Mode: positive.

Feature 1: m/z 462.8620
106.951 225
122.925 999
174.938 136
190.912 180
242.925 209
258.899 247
Reads as inorganic or metal-containing ion. Retention time: 1.8 min.

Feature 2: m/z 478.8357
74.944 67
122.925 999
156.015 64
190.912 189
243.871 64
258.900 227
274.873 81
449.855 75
Reads as inorganic or metal-containing ion. Retention time: 1.8 min.

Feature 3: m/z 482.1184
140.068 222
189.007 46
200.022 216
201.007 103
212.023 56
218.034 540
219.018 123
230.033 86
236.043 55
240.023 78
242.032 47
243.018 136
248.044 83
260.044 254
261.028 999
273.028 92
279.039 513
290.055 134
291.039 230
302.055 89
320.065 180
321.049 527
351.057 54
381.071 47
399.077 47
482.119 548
Precursor loses C6H10O5 to 320.065, C8H13NO5 to 279.039. Retention time: 1.8 min.

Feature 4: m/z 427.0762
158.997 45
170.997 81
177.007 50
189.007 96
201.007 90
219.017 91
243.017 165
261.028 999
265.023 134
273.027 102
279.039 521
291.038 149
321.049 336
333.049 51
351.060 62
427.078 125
Precursor loses C6H10O5 to 265.023. Tentative formulas, best first: C12H19N4O11S+ (100% of fragment height). Retention time: 1.9 min.

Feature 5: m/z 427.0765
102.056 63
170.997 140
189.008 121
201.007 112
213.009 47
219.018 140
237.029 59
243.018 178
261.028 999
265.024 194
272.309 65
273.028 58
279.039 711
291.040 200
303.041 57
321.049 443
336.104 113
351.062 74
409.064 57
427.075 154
Precursor loses C6H10O5 to 265.024. Tentative formulas, best first: C16H21NaO10P+ (90% of fragment height). The first would be C16H21O10P as [M+Na]+. If C16H21NaO10P+: fragments: 409.064 C16H19NaO9P+, 321.049 C13H15NaO6P+, 279.039 C11H13NaO5P+, 273.028 C12H11NaO4P+, 265.024 C10H11NaO5P+, 261.028 C11H11NaO4P+, 243.018 C11H9NaO3P+, 237.029 C9H11NaO4P+, 219.018 C9H9NaO3P+. Retention time: 1.9 min.

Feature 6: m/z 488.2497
64.090 44
100.911 44
102.055 789 C4H8NO2+
104.124 47
108.848 47
123.081 162 C8H11O+
125.096 64 C8H13O+
149.096 97 C10H13O+
167.106 140 C10H15O2+
183.138 81 C11H19O2+
207.138 132 C13H19O2+
225.148 999 C13H21O3+
249.150 51 C15H21O3+
284.948 62
308.185 569 C17H26NO4+
326.193 80
336.040 104
336.078 99
481.421 70
488.249 842 precursor
Best ion formula, uncertain: C23H38NO10+. Another ion of the same compound would help confirm this. Retention time: 1.9 min.

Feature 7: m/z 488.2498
82.883 49
99.045 46 C5H7O2+
102.055 999 C4H8NO2+
109.066 48 C7H9O+
121.102 47 C9H13+
123.080 196 C8H11O+
149.096 68 C10H13O+
165.128 82 C11H17O+
167.107 124 C10H15O2+
183.139 58 C11H19O2+
194.895 41
207.138 165 C13H19O2+
222.149 62 C13H20NO2+
225.148 786 C13H21O3+
262.181 57 C16H24NO2+
264.196 90 C16H26NO2+
268.154 60 C14H22NO4+
308.185 561 C17H26NO4+
326.197 168 C17H28NO5+
336.137 71
336.174 95
387.200 52
414.692 49
425.352 51
488.249 933 precursor
Best ion formula, uncertain: C23H38NO10+. Another ion of the same compound would help confirm this. Retention time: 1.9 min.

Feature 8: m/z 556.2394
85.029 40 C4H5O2+
102.055 57
127.039 103 C6H7O3+
145.049 43 C6H9O4+
168.066 111 C8H10NO3+
189.128 61 C13H17O+
206.117 53 C12H16NO2+
208.134 174 C12H18NO2+
218.154 160 C14H20NO+
234.112 41 C13H16NO3+
236.165 94 C14H22NO2+
248.165 47 C15H22NO2+
290.175 999 C17H24NO3+
308.186 685 C17H26NO4+
470.236 129
512.249 218 C25H38NO10+ (loss of CO2)
538.225 42
556.239 870 precursor
Best ion formula, uncertain: C26H38NO12+. A better scan would help confirm this. Retention time: 1.9 min.

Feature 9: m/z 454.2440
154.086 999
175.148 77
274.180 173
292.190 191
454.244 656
Precursor loses C6H10O5 to 292.190, C6H12O6 to 274.180. Tentative formulas, best first: C23H36NO8+ (84% of fragment height). If C23H36NO8+: fragments: 292.190 C17H26NO3+, 274.180 C17H24NO2+, 175.148 C13H19+, 154.086 C8H12NO2+. Retention time: 1.9 min.

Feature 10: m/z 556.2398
80.042 48
102.916 64
109.029 65 C6H5O2+
168.066 62 C8H10NO3+
181.197 59
208.133 100 C12H18NO2+
218.154 164 C14H20NO+
236.165 78 C14H22NO2+
290.145 107
290.175 999 C17H24NO3+
308.185 551 C17H26NO4+
470.241 118 C23H36NO9+ (loss of C3H2O3)
512.250 198 C25H38NO10+ (loss of CO2)
535.106 59
556.239 549 precursor
Best ion formula, uncertain: C26H38NO12+. A better scan would help confirm this. Retention time: 2.0 min.

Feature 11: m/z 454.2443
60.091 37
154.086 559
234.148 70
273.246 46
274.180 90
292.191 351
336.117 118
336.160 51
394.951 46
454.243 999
Precursor loses C6H10O5 to 292.191, C6H12O6 to 274.180. Tentative formulas, best first: C23H36NO8+ (76% of fragment height). If C23H36NO8+: fragment formulas: 336.160 C21H22NO3+, 292.191 C17H26NO3+, 274.180 C17H24NO2+, 234.148 C14H20NO2+, 154.086 C8H12NO2+. Retention time: 2.0 min.

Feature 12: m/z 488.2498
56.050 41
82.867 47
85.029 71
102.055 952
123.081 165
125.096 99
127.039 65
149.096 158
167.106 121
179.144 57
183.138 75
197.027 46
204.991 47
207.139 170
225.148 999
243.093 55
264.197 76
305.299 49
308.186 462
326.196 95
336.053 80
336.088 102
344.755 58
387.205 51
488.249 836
Precursor loses C6H12O6 to 308.186. Tentative formulas, best first: C23H38NO10+ (83% of fragment height); C24H42NO5S2+ (86% of fragment height). If C23H38NO10+: fragment formulas: 326.196 C17H28NO5+, 308.186 C17H26NO4+, 264.197 C16H26NO2+, 225.148 C13H21O3+, 207.139 C13H19O2+, 183.138 C11H19O2+, 179.144 C12H19O+, 167.106 C10H15O2+, 149.096 C10H13O+, 127.039 C6H7O3+, 125.096 C8H13O+, 123.081 C8H11O+, 85.029 C4H5O2+. Retention time: 2.2 min.

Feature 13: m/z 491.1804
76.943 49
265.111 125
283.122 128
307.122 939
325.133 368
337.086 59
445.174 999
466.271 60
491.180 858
Precursor loses CH2O2 to 445.174. Tentative formulas, best first: C27H27N2O7+ (82% of fragment height); C23H33NaO8P+ (88% of fragment height). The first would be C27H26N2O7 as [M+H]+. If C27H27N2O7+: main product ions: 445.174 C26H25N2O5+, 325.133 C22H17N2O+, 307.122 C22H15N2+, 283.122 C20H15N2+. Retention time: 3.4 min.

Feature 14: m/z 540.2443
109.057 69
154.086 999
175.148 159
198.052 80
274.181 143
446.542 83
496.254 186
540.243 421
Precursor loses CO2 to 496.254. Tentative formulas, best first: C26H38NO11+ (82% of fragment height). If C26H38NO11+: fragments: 496.254 C25H38NO9+, 274.181 C17H24NO2+, 175.148 C13H19+, 154.086 C8H12NO2+. Retention time: 3.4 min.

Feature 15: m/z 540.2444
274.182 60 C17H24NO2+
292.191 999 C17H26NO3+
292.222 61
336.009 46
336.047 68
454.244 234 C23H36NO8+ (loss of C3H2O3)
496.254 513 C25H38NO9+ (loss of CO2)
522.236 49 C26H36NO10+ (loss of H2O)
540.243 509 precursor
Best ion formula, uncertain: C26H38NO11+. Retention time: 3.8 min.

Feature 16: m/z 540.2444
193.175 62
292.191 999 C17H26NO3+
336.013 72
336.050 156 C15H12O9+•
425.180 66 C21H29O9+
454.243 202 C23H36NO8+ (loss of C3H2O3)
496.254 512 C25H38NO9+ (loss of CO2)
540.244 782 precursor
Best ion formula, uncertain: C26H38NO11+. Retention time: 3.8 min.

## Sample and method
Organism: Bowiea volubilis
MS platform: Orbitrap Fusion
Study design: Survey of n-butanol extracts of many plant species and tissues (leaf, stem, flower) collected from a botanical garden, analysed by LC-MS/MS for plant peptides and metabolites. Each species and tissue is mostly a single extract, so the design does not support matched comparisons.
Setting: botanical garden, adult live plants
Material: leaf
Project: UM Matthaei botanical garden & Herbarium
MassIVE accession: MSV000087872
